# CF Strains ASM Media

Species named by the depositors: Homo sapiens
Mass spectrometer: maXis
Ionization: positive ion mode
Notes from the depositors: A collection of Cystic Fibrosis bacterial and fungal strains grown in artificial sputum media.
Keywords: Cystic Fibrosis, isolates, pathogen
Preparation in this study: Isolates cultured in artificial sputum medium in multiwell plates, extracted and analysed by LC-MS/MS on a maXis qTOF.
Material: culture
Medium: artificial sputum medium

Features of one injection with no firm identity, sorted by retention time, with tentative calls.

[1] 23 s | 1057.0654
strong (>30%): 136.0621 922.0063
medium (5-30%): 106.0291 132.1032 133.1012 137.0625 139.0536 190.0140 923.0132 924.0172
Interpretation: By mass alone: 133.1012 C10H13+, 132.1032 C6H14NO2+.

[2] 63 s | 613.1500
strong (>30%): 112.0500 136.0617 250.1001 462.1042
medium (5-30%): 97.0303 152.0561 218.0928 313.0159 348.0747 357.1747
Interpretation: Likely formula C20H25N10O11P ([M+H]+, ion C20H26N10O11P+). Estimated probability 0.74.
Ranked candidates for C20H25N10O11P [M+H]+: Nc1nc2c(ncn2C2OC(COP(=O)(O)OC3C(CO)OC(n4cnc5c(N)ncnc54)C3O)C(O)C2O)c(=O)[nH]1 0.18; Nc1nc2c(ncn2C2OC(CO)C(O)C2OP(=O)(O)OCC2OC(n3cnc4c(N)ncnc43)C(O)C2O)c(=O)[nH]1 0.10; Nc1nc2c(ncn2C2OC(CO)C(OP(=O)(O)OCC3OC(n4cnc5c(N)ncnc54)C(O)C3O)C2O)c(=O)[nH]1 0.07; Nc1nc2c(ncn2C2OC(COP(=O)(O)OCC3OC(n4cnc5c(N)ncnc54)C(O)C3O)C(O)C2O)c(=O)[nH]1 0.06; other 0.59
Peaks: 112.0500 = C4H6N3O+

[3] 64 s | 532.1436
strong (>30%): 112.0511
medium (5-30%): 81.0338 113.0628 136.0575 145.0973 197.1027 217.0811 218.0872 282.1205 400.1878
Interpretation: Ion formula probably C19H27N5O11P+. Estimated probability 0.57.
Ranked candidates for C19H26N5O11P [M+H]+: Cc1cn(C2CC(OP(=O)(O)OCC3OC(n4ccc(N)nc4=O)CC3O)C(CO)O2)c(=O)[nH]c1=O 0.30; Cc1cn(C2CC(O)C(COP(=O)(O)OC3CC(n4ccc(N)nc4=O)OC3CO)O2)c(=O)[nH]c1=O 0.10; other 0.60
Peaks: 81.0338 = C5H5O+; 145.0973 = C6H13N2O2+; 217.0811 = C8H13N2O5+; 218.0872 = C6H12N5O4+

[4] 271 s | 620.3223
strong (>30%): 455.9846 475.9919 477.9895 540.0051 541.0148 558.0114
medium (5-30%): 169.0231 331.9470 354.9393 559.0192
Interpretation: By mass alone: 169.0231 C6H5N2O4+.

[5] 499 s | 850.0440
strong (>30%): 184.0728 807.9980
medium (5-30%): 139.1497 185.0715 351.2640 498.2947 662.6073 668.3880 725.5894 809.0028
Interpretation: Precursor loses C3H6 to 807.9980.

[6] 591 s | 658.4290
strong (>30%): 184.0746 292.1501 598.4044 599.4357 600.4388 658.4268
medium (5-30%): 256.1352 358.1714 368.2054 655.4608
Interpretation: Precursor loses C2H4O2 to 598.4044.

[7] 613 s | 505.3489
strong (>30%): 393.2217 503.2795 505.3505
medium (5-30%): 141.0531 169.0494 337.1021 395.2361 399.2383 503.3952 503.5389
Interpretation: Ion formula probably C30H49O6+. This scan alone may not settle the call. Some main peaks are unassigned, so the spectrum may be mixed.

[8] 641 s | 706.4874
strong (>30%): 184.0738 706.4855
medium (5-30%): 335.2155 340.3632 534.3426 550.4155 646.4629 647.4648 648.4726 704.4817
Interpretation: Precursor loses C2H4O2 to 646.4629.

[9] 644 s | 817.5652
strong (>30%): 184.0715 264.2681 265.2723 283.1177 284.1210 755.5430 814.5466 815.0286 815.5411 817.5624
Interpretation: Unassigned.

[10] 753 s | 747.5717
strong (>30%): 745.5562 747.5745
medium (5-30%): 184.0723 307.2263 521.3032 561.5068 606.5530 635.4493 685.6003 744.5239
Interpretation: Precursor loses C2H8NO4P to 606.5530.

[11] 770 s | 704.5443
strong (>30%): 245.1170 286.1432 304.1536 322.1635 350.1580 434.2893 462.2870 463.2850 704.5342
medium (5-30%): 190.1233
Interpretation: Tentative formulas, best first: C42H74NO7+ (score 0.47, explains 80%).
